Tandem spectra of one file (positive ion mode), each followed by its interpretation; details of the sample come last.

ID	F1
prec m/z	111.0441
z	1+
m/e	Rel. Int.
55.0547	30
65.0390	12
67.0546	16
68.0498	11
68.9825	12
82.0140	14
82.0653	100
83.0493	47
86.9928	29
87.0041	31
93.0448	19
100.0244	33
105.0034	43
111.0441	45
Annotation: Likely formula C6H6O2 ([M+H]+, ion C6H7O2+). Elutes at 43 s.

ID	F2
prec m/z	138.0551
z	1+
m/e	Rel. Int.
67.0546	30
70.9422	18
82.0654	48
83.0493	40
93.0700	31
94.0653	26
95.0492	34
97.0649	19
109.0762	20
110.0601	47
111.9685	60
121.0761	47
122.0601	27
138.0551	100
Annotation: Composition C7H8NO2+; not identified further. Elutes at 80 s.

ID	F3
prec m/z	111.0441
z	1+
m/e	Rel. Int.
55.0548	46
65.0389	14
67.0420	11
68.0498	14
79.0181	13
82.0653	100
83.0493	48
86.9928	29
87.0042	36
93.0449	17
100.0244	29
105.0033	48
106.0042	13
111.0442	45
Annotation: Likely formula C6H6O2 ([M+H]+, ion C6H7O2+). Elutes at 78 s.

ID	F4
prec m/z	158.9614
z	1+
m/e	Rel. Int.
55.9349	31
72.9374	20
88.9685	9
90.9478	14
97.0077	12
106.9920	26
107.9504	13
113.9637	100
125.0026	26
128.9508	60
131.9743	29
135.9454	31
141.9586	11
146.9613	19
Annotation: Likely inorganic or metal-containing ion. Elutes at 88 s.

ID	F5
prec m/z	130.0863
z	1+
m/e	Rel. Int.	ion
67.0546	23	C5H7+
83.0493	26	C5H7O+
84.0446	29	C4H6NO+
84.0809	37	C5H10N+
87.0042	26
88.0759	21	C4H10NO+
88.9527	61
89.9399	20
97.0077	46
107.9505	24
112.0758	41	C6H10NO+
113.9637	20
125.9611	19
130.0863	100	C6H12NO2+ precursor
Annotation: Likely formula C6H11NO2 ([M+H]+, ion C6H12NO2+). Elutes at 98 s.

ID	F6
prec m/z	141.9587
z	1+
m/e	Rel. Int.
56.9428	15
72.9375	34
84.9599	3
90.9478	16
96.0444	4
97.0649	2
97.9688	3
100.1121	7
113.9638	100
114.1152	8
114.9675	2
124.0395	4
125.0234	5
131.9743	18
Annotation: Likely inorganic or metal-containing ion. Elutes at 86 s.

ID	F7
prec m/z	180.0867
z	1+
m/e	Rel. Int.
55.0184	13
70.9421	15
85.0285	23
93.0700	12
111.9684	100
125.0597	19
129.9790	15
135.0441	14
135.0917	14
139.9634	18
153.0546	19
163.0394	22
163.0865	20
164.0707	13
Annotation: Tentative composition C6H14NO5+. Much of the strong signal is not assigned to this ion. Elutes at 50 s.

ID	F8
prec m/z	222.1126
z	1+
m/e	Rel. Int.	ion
58.0656	52	C3H8N+
93.0700	24	C7H9+
119.0493	37	C8H7O+
121.0648	15	C8H9O+
149.0235	39	C8H5O3+
155.9747	29
165.0547	34	C9H9O3+
178.0863	14	C10H12NO2+
178.1228	52	C11H16NO+
198.9691	18
200.9725	22
205.0973	15
206.0818	15	C11H12NO3+
222.1128	100	C12H16NO3+ precursor
Annotation: Likely formula C12H15NO3 ([M+H]+, ion C12H16NO3+). Elutes at 69 s.

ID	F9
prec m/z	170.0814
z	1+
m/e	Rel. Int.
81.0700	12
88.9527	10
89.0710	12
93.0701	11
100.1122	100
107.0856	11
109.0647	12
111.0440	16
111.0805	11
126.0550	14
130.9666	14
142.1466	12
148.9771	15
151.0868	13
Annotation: Tentative composition C8H12NO3+. Much of the strong signal is not assigned to this ion. Elutes at 45 s.

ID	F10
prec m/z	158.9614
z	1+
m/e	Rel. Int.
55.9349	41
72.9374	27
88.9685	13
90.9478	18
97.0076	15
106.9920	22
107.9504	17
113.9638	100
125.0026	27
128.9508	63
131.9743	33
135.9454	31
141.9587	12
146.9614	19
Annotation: Likely inorganic or metal-containing ion. Elutes at 66 s.

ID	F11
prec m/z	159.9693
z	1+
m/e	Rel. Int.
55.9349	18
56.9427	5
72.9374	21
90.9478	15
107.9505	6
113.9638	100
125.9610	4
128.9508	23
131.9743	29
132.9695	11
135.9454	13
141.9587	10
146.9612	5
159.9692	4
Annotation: Likely inorganic or metal-containing ion. Elutes at 56 s.

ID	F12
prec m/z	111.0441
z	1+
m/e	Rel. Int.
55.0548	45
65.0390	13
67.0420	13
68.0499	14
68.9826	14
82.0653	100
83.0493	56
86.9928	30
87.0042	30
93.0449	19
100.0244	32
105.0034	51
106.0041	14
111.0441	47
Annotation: Likely formula C6H6O2 ([M+H]+, ion C6H7O2+). Elutes at 99 s.

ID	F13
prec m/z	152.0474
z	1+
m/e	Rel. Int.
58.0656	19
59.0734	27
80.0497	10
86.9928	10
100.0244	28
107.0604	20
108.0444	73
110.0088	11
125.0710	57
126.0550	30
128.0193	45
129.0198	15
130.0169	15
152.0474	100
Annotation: Low-mass fragments fit 108.0444 C6H6NO+, 80.0497 C5H6N+, 58.0656 C3H8N+. Elutes at 87 s.

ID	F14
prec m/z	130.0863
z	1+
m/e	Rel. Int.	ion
67.0546	34	C5H7+
83.0493	26	C5H7O+
84.0446	28	C4H6NO+
84.0809	53	C5H10N+
87.0042	25
88.0759	20	C4H10NO+
88.9527	57
89.9399	18
97.0076	24
107.9506	24
112.0758	36	C6H10NO+
113.9638	25
125.9610	18
130.0864	100	C6H12NO2+ precursor
Annotation: Likely formula C6H11NO2 ([M+H]+, ion C6H12NO2+). Elutes at 59 s.

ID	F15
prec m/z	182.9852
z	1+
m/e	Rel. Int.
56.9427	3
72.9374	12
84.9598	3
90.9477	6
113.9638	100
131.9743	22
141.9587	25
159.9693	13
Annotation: Likely inorganic or metal-containing ion. Elutes at 89 s.

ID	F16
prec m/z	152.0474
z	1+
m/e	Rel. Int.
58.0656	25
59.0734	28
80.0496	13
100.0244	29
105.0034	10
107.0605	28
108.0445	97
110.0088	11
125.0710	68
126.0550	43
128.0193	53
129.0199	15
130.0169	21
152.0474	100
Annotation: Composition C6H11KNO+; not identified further. This ion alone may not settle the call. Much of the strong signal is not assigned to this ion. Elutes at 66 s.

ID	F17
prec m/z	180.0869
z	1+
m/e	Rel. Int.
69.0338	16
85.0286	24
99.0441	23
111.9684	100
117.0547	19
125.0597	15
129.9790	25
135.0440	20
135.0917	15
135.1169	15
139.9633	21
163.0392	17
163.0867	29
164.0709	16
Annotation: Tentative composition C6H14NO5+. Much of the strong signal is not assigned to this ion. Elutes at 81 s.

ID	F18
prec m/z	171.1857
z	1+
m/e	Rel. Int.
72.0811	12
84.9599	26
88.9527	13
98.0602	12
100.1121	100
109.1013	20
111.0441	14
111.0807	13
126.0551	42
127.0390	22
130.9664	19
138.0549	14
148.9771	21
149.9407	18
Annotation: Likely formula C10H22N2 ([M+H]+, ion C10H23N2+). Much of the strong signal is not assigned to this ion. Elutes at 52 s.

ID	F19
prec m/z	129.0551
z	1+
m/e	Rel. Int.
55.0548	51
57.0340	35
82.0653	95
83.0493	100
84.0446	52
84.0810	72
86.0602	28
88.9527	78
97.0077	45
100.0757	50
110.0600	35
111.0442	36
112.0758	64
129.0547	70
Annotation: Precursor loses H2O to 111.0442, CH2O2 to 83.0493, C2H2O3 to 55.0548. Low-mass fragments fit 111.0442 C6H7O2+, 84.0446 C4H6NO+, 83.0493 C5H7O+, 57.0340 C3H5O+, 55.0548 C4H7+. Often a marker: 84.0446 (glutamate or glutamine fragment); isomers are possible. Elutes at 61 s.

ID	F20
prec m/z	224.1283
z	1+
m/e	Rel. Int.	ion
58.0656	16	C3H8N+
79.0544	22	C6H7+
81.0337	11	C5H5O+
93.0699	34	C7H9+
121.0647	23	C8H9O+
149.0234	10
155.9747	20
165.0547	40	C9H9O3+
165.0912	11	C10H13O2+
178.0865	10	C10H12NO2+
200.9721	22
206.0811	11
207.1131	9
224.1283	100	C12H18NO3+ precursor
Annotation: Tentative composition C12H18NO3+. Elutes at 80 s.

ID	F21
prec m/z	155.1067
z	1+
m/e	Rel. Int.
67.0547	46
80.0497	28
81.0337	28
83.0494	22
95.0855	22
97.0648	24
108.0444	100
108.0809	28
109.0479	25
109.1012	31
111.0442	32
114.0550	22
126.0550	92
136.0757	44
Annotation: Likely formula C9H14O2 ([M+H]+, ion C9H15O2+). Much of the strong signal is not assigned to this ion. Elutes at 65 s.

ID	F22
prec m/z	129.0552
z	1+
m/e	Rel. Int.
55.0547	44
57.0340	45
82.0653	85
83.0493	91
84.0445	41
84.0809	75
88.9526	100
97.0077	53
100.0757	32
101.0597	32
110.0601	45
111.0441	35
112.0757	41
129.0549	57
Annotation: Precursor loses H2O to 111.0441, CO to 101.0597, CH2O2 to 83.0493, C2H2O3 to 55.0547. Low-mass fragments fit 111.0441 C6H7O2+, 101.0597 C5H9O2+, 84.0445 C4H6NO+, 83.0493 C5H7O+, 57.0340 C3H5O+, 55.0547 C4H7+. Often a marker: 84.0445 (glutamate or glutamine fragment); isomers are possible. Elutes at 92 s.

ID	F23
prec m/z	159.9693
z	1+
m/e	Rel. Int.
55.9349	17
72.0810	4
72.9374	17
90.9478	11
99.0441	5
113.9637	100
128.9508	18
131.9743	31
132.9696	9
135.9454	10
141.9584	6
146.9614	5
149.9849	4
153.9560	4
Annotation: Likely inorganic or metal-containing ion. Elutes at 77 s.

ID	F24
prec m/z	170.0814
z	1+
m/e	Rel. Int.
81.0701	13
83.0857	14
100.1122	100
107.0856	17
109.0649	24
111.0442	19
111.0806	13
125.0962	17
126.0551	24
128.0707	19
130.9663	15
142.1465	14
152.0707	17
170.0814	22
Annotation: Tentative composition C8H12NO3+. Elutes at 80 s.

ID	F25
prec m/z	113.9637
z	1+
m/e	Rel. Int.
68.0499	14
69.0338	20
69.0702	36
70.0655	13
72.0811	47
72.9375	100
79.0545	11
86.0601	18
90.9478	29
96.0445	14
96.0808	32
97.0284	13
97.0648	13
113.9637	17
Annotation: Reads as iron adduct ion (FeC2H4NO+). This scan alone may not settle the call. Elutes at 78 s.

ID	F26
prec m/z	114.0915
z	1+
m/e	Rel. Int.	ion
68.0499	6	C4H6N+
69.0339	7	C4H5O+
69.0702	10	C5H9+
70.0655	4	C4H8N+
72.0811	13	C4H10N+
72.9374	31
79.0545	3	C6H7+
86.0602	10	C4H8NO+
87.0442	4
90.9478	12
96.0445	4
96.0808	9	C6H10N+
97.0650	4	C6H9O+
114.0915	100	C6H12NO+ precursor
Annotation: Likely formula C6H11NO ([M+H]+, ion C6H12NO+). Elutes at 66 s.
Chance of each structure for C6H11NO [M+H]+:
- Caprolactam, OC1=NCCCCC1: 0.13
- 3-iminohexan-2-one, CCCC(=N)C(C)=O: 0.05
- something else: 0.82

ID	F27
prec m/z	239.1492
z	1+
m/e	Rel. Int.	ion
81.0338	11	C5H5O+
85.0287	10	C4H5O2+
89.0599	100	C4H9O2+
90.0631	6
90.9767	7
93.0446	6
111.0444	7	C6H7O2+
113.0601	6	C6H9O2+
119.0858	8	C9H11+
121.1010	7	C9H13+
130.0653	8
133.0858	35	C6H13O3+
195.1222	8	C8H19O5+
205.0700	6
Annotation: Tentatively pentaethylene glycol, OCCOCCOCCOCCOCCO (C10H22O6, [M+H]+). Class: Organooxygen compounds. Elutes at 53 s.
Chance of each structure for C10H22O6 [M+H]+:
- pentaethylene glycol, OCCOCCOCCOCCOCCO: 0.56
- something else: 0.44

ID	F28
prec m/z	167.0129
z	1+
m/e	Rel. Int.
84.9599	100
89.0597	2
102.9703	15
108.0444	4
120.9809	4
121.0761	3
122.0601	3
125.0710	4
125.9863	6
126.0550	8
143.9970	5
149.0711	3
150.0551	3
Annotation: Reads as calcium adduct ion (CaC5H7N2O2+). Elutes at 94 s.

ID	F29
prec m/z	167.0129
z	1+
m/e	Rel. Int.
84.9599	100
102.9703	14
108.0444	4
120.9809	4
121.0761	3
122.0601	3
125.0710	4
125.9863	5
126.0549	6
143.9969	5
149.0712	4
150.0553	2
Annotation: Reads as calcium adduct ion (CaC5H7N2O2+). Elutes at 63 s.

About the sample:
Acquired on: Q Exactive
Method: no injection blank
Run type: blank
MassIVE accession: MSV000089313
